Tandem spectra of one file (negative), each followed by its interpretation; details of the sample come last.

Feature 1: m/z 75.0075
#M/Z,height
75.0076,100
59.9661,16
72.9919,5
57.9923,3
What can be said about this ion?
Likely inorganic or metal-containing ion. A better scan would help confirm this. Estimated probability 0.78. It comes off at 3 s. CE 35.

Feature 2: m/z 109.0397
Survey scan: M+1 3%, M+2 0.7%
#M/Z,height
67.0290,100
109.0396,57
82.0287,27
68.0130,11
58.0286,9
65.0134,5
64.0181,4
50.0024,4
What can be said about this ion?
Precursor loses HCN to 82.0287, C2H2O to 67.0290. It comes off at 2 s. CE 35.

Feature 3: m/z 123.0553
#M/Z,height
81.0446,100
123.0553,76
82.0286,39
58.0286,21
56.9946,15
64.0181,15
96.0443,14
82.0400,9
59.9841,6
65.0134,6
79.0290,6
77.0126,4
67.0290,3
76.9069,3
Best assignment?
Precursor loses C2H2O to 81.0446. The spectrum may be mixed. It comes off at 4 s. CE 35.

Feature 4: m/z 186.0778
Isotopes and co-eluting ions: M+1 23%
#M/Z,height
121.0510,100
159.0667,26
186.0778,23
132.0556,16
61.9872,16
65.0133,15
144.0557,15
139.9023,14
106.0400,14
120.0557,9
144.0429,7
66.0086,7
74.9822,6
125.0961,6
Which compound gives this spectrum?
Ion formula probably C9H8N5-. A better scan would help confirm this. It comes off at 8 s. CE 35.

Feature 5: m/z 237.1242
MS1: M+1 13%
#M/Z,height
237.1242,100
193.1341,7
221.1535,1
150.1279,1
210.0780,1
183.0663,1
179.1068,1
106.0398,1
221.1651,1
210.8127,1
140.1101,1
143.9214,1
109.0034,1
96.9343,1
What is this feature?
The ion is C12H17N2O3-. A better scan would help confirm this. It comes off at 4 s. CE 35.

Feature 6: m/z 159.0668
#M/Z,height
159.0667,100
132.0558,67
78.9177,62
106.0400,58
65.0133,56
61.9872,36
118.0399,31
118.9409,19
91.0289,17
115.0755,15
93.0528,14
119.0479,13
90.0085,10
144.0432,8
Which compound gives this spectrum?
Ion formula probably C8H7N4-. The call may need more than this one scan. It comes off at 8 s. CE 35.

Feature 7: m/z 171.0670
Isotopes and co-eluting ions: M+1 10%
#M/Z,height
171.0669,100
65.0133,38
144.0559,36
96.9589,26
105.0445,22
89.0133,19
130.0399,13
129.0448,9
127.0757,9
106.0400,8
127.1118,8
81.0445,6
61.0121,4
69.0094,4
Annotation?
Ion formula probably C9H7N4-. The call may need more than this one scan. It comes off at 5 s. CE 35.

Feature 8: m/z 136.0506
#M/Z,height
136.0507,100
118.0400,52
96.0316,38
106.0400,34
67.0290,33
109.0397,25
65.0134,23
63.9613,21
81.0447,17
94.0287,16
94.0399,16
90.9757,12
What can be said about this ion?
Precursor loses H2O to 118.0400, HCN to 109.0397, CH2O to 106.0400, C2H2O to 94.0399. It comes off at 5 s. CE 35.

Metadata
Instrument: Q Exactive
Method: HILIC negative mode DDA
Run type: pooled QC
Run details: material: Marine particulate matter; chromatography: HILIC; SeQuant ZIC- pHILIC (150 x 2.1mm,5um)
Title: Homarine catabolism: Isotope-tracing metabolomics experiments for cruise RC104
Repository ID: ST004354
